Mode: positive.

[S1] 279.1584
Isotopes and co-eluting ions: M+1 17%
# minor (<5%)
167.034,223.074,71.085,92.012,219.057,195.080,72.987
# intermediate (5-25%)
80.948,57.070 [C4H9+]
# dominant (>25%)
149.023 [C8H5O3+]
Best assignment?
[M+H]+ of C16H22O4; best candidate, uncertain: MEHP, CCCCC(CC)COC(=O)c1ccccc1C(=O)O. Estimated probability 0.65. RT = 8.8 min Collision energy 30.
Candidates for C16H22O4 [M+H]+, with the chance of each: MEHP, CCCCC(CC)COC(=O)c1ccccc1C(=O)O (65%) | Octyl hydrogen phthalate, CCCCCCCCOC(=O)c1ccccc1C(=O)O (4%) | not listed (31%)

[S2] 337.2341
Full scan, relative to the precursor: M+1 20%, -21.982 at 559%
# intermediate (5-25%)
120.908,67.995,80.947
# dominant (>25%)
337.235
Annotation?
Composition C18H34NaO4+; not identified further. Another ion of the same compound would help confirm this. RT = 8.6 min Collision energy 30.

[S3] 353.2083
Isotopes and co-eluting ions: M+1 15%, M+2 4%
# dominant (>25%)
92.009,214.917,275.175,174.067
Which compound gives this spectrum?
Composition C18H34KO4+; not identified further. Another ion of the same compound would help confirm this. Much of the strong signal is not assigned to this ion. RT = 8.7 min Collision energy 30.

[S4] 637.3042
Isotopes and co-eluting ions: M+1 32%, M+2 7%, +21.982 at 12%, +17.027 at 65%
# minor (<5%)
295.108 [C15H20O4P+],355.389,188.818,286.791,127.055
# intermediate (5-25%)
147.117 [C11H15+],469.117 [C21H27O8P2+],83.049 [C5H7O+],637.296,239.047 [C11H12O4P+]
# dominant (>25%)
581.241 [C29H43O8P2+ loss of C4H8],337.023 [C11H15O8P2+],525.177 [C25H35O8P2+],393.086 [C15H23O8P2+],57.070 [C4H9+]
Annotation?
[M+H]+ of C33H50O8P2; best candidate, uncertain: CC(C)(C)c1ccc(OP2(=O)OCC3(CO2)COP(=O)(Oc2ccc(C(C)(C)C)cc2C(C)(C)C)OC3)c(C(C)(C)C)c1. Estimated probability 0.65. RT = 8.7 min Collision energy 30.
Candidates for C33H50O8P2 [M+H]+, with the chance of each: CC(C)(C)c1ccc(OP2(=O)OCC3(CO2)COP(=O)(Oc2ccc(C(C)(C)C)cc2C(C)(C)C)OC3)c(C(C)(C)C)c1 (65%) | not listed (35%)

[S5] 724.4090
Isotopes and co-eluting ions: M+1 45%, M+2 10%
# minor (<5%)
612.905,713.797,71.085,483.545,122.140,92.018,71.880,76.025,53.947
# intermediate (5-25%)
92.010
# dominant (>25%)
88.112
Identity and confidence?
Formula candidates: C34H62NO15+ (53% of fragment height). Small ions: 88.112 C5H14N+. RT = 8.7 min Collision energy 30.

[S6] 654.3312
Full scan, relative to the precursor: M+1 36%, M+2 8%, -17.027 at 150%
# minor (<5%)
388.821,239.046,647.766,537.675,363.871,336.685,299.984
# intermediate (5-25%)
393.086 [C15H23O8P2+],57.070 [C4H9+],469.118 [C21H27O8P2+],147.117 [C11H15+],92.008
# dominant (>25%)
581.241 [C29H43O8P2+ loss of C4H11N],525.178 [C25H35O8P2+],637.305 [C33H51O8P2+ loss of NH3],337.023 [C11H15O8P2+]
Which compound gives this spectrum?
[M+NH4]+ of C33H50O8P2; best candidate, uncertain: CC(C)(C)c1ccc(OP2(=O)OCC3(CO2)COP(=O)(Oc2ccc(C(C)(C)C)cc2C(C)(C)C)OC3)c(C(C)(C)C)c1. Estimated probability 0.65. RT = 8.7 min Collision energy 30.
Candidates for C33H50O8P2 [M+NH4]+, with the chance of each: CC(C)(C)c1ccc(OP2(=O)OCC3(CO2)COP(=O)(Oc2ccc(C(C)(C)C)cc2C(C)(C)C)OC3)c(C(C)(C)C)c1 (65%) | not listed (35%)

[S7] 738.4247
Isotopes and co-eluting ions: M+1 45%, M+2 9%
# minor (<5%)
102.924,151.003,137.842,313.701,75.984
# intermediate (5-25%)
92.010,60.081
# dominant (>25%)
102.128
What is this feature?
Formula candidates: C35H64NO15+ (60% of fragment height). Small ions: 102.128 C6H16N+, 60.081 C3H10N+. RT = 8.8 min Collision energy 30.

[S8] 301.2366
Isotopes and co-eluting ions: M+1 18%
# minor (<5%)
210.137,119.084,107.085 [C8H11+]
# intermediate (5-25%)
259.189 [C14H27O4+ loss of C3H6],185.117 [C10H17O3+],157.122 [C9H17O2+],81.070 [C6H9+],69.070 [C5H9+],149.096 [C10H13O+],92.008,167.106,97.101 [C7H13+],111.117 [C8H15+],115.099
# dominant (>25%)
203.128 [C10H19O4+ loss of C7H14],139.111 [C9H15O+],121.101 [C9H13+]
What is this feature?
Likely formula C17H32O4 ([M+H]+, ion C17H33O4+). Estimated probability 0.82. RT = 8.7 min Collision energy 30.
Candidates for C17H32O4 [M+H]+, with the chance of each: 10-O-butyl 1-O-propyl decanedioate, CCCCOC(=O)CCCCCCCCC(=O)OCCC (23%) | 10-O-(2-methylpropyl) 1-O-propyl decanedioate, CCCOC(=O)CCCCCCCCC(=O)OCC(C)C (3%) | not listed (74%)

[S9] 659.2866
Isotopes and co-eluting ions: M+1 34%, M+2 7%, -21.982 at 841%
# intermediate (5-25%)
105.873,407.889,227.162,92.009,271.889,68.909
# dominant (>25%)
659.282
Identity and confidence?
Best ion formula, uncertain: C33H50NaO8P2+. Another ion of the same compound would help confirm this. RT = 8.6 min Collision energy 30.

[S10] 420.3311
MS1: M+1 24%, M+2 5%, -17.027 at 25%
# minor (<5%)
143.845,200.212,71.086,215.005,98.884,99.117,174.062,272.997,73.029
# intermediate (5-25%)
57.070 [C4H9+]
# dominant (>25%)
171.137 [C10H19O2+]
Best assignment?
Tentatively Triethylene glycol bis(2-ethylhexanoate), CCCCC(CC)C(=O)OCCOCCOCCOC(=O)C(CC)CCCC or a related isomer (C22H42O6, [M+NH4]+). Estimated probability 0.64. RT = 8.7 min Collision energy 30.
Candidates for C22H42O6 [M+NH4]+, with the chance of each: Triethylene glycol bis(2-ethylhexanoate), CCCCC(CC)C(=O)OCCOCCOCCOC(=O)C(CC)CCCC (29%) | not listed (71%)

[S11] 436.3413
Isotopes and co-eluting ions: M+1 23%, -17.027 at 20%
# intermediate (5-25%)
71.085 [C5H11+],167.034 [C8H7O4+],57.070 [C4H9+],355.376,92.009,323.682,318.984,52.974
# dominant (>25%)
149.023 [C8H5O3+]
Which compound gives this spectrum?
Likely formula C26H42O4 ([M+NH4]+, ion C26H46NO4+). Likely class: Benzene and substituted derivatives. Estimated probability 0.91. RT = 8.8 min Collision energy 30.
Candidates for C26H42O4 [M+NH4]+, with the chance of each: Dinonyl phthalate, CCCCCCCCCOC(=O)c1ccccc1C(=O)OCCCCCCCCC (11%) | Octyl decyl phthalate, CCCCCCCCCCOC(=O)c1ccccc1C(=O)OCCCCCCCC (5%) | 1-O-heptyl 2-O-undecyl benzene-1,2-dicarboxylate, CCCCCCCCCCCOC(=O)c1ccccc1C(=O)OCCCCCCC (4%) | bis(2-ethylheptyl) benzene-1,2-dicarboxylate, CCCCCC(CC)COC(=O)c1ccccc1C(=O)OCC(CC)CCCCC (3%) | not listed (77%)

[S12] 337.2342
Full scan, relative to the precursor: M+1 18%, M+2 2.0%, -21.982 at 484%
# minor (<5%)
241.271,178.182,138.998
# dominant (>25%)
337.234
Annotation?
Composition C18H34NaO4+; not identified further. Another ion of the same compound would help confirm this. RT = 8.8 min Collision energy 30.

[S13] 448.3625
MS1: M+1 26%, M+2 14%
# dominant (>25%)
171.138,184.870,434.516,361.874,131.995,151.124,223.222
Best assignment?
Best ion formula, uncertain: C24H50NO6+. Much of the strong signal is not assigned to this ion. RT = 8.6 min Collision energy 30.

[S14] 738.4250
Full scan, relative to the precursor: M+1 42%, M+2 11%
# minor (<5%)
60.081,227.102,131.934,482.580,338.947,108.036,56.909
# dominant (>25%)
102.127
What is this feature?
Formula candidates: C35H64NO15+ (66% of fragment height). Small ions: 102.127 C6H16N+. RT = 8.6 min Collision energy 30.

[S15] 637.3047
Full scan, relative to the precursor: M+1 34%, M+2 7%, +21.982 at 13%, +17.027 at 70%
# minor (<5%)
413.055,92.009,91.054,341.201,454.067
# intermediate (5-25%)
469.119,147.117 [C11H15+],239.046 [C11H12O4P+],83.049 [C5H7O+],637.307 [C33H51O8P2+ precursor],295.110 [C22H15O+]
# dominant (>25%)
581.241 [C29H43O8P2+ loss of C4H8],525.177,337.023 [C11H15O8P2+],393.085 [C15H23O8P2+],57.070 [C4H9+]
What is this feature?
[M+H]+ of C33H50O8P2; best candidate, uncertain: CC(C)(C)c1ccc(OP2(=O)OCC3(CO2)COP(=O)(Oc2ccc(C(C)(C)C)cc2C(C)(C)C)OC3)c(C(C)(C)C)c1. Estimated probability 0.65. RT = 8.6 min Collision energy 30.
Candidates for C33H50O8P2 [M+H]+, with the chance of each: CC(C)(C)c1ccc(OP2(=O)OCC3(CO2)COP(=O)(Oc2ccc(C(C)(C)C)cc2C(C)(C)C)OC3)c(C(C)(C)C)c1 (65%) | not listed (35%)

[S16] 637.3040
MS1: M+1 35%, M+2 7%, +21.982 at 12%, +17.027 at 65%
# intermediate (5-25%)
57.070 [C4H9+],469.117 [C21H27O8P2+],147.117 [C11H15+],239.046 [C11H12O4P+],83.049 [C5H7O+],337.061 [C19H14O4P+],637.303 [C33H51O8P2+ precursor],92.007,92.011,234.741
# dominant (>25%)
581.241 [C29H43O8P2+ loss of C4H8],525.178 [C25H35O8P2+],337.023 [C11H15O8P2+],393.086 [C15H23O8P2+]
What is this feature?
[M+H]+ of C33H50O8P2; best candidate, uncertain: CC(C)(C)c1ccc(OP2(=O)OCC3(CO2)COP(=O)(Oc2ccc(C(C)(C)C)cc2C(C)(C)C)OC3)c(C(C)(C)C)c1. Estimated probability 0.65. RT = 8.8 min Collision energy 30.
Candidates for C33H50O8P2 [M+H]+, with the chance of each: CC(C)(C)c1ccc(OP2(=O)OCC3(CO2)COP(=O)(Oc2ccc(C(C)(C)C)cc2C(C)(C)C)OC3)c(C(C)(C)C)c1 (65%) | not listed (35%)

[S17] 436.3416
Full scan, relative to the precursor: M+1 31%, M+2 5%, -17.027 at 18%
# minor (<5%)
63.899,61.895
# intermediate (5-25%)
57.070 [C4H9+],167.034 [C8H7O4+],71.085 [C5H11+]
# dominant (>25%)
149.023 [C8H5O3+]
Identity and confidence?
Likely formula C26H42O4 ([M+NH4]+, ion C26H46NO4+). Estimated probability 0.92. RT = 8.6 min Collision energy 30.
Candidates for C26H42O4 [M+NH4]+, with the chance of each: Dinonyl phthalate, CCCCCCCCCOC(=O)c1ccccc1C(=O)OCCCCCCCCC (11%) | Octyl decyl phthalate, CCCCCCCCCCOC(=O)c1ccccc1C(=O)OCCCCCCCC (5%) | 1-O-heptyl 2-O-undecyl benzene-1,2-dicarboxylate, CCCCCCCCCCCOC(=O)c1ccccc1C(=O)OCCCCCCC (4%) | bis(2-ethylheptyl) benzene-1,2-dicarboxylate, CCCCCC(CC)COC(=O)c1ccccc1C(=O)OCC(CC)CCCCC (3%) | not listed (77%)

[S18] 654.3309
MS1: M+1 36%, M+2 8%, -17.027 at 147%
# minor (<5%)
92.011,127.916,409.251,193.189,80.088
# intermediate (5-25%)
393.086 [C15H23O8P2+],57.070 [C4H9+],469.118 [C21H27O8P2+],147.116 [C11H15+]
# dominant (>25%)
581.241 [C29H43O8P2+ loss of C4H11N],525.177,337.024 [C18H10O5P+],637.303 [C33H51O8P2+ loss of NH3]
What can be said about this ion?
[M+NH4]+ of C33H50O8P2; best candidate, uncertain: CC(C)(C)c1ccc(OP2(=O)OCC3(CO2)COP(=O)(Oc2ccc(C(C)(C)C)cc2C(C)(C)C)OC3)c(C(C)(C)C)c1. Estimated probability 0.65. RT = 8.8 min Collision energy 30.
Candidates for C33H50O8P2 [M+NH4]+, with the chance of each: CC(C)(C)c1ccc(OP2(=O)OCC3(CO2)COP(=O)(Oc2ccc(C(C)(C)C)cc2C(C)(C)C)OC3)c(C(C)(C)C)c1 (65%) | not listed (35%)

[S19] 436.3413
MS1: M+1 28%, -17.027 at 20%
# minor (<5%)
68.881
# intermediate (5-25%)
167.034 [C8H7O4+],71.085 [C5H11+],92.010,57.070 [C4H9+],346.948,167.877,94.971
# dominant (>25%)
149.023 [C8H5O3+]
What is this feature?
Likely formula C26H42O4 ([M+NH4]+, ion C26H46NO4+). Estimated probability 0.91. RT = 8.7 min Collision energy 30.
Candidates for C26H42O4 [M+NH4]+, with the chance of each: Dinonyl phthalate, CCCCCCCCCOC(=O)c1ccccc1C(=O)OCCCCCCCCC (11%) | Octyl decyl phthalate, CCCCCCCCCCOC(=O)c1ccccc1C(=O)OCCCCCCCC (5%) | 1-O-heptyl 2-O-undecyl benzene-1,2-dicarboxylate, CCCCCCCCCCCOC(=O)c1ccccc1C(=O)OCCCCCCC (4%) | bis(2-ethylheptyl) benzene-1,2-dicarboxylate, CCCCCC(CC)COC(=O)c1ccccc1C(=O)OCC(CC)CCCCC (3%) | not listed (77%)

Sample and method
Organism or sample type: Mus musculus
Acquired on: Thermo Q Exactive Orbitrap
Genotype: Bckdha knockout
Dose: 100 uM
Material: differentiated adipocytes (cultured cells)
Time: 96 h
Treatment: iso-FA 16:0[D7] tracer
Cobalamin: 500 nM
Strain: 3T3-L1
Dataset: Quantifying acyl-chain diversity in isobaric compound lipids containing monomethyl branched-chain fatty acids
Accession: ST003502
